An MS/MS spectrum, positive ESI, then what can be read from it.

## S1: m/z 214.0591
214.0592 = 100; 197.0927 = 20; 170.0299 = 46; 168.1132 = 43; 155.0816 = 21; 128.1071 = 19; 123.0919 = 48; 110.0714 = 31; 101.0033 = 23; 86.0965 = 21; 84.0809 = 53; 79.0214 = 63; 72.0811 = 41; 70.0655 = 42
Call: Tentative composition C6H13KN3O3+. This scan alone may not settle the call. Eluted at 0.3 min.

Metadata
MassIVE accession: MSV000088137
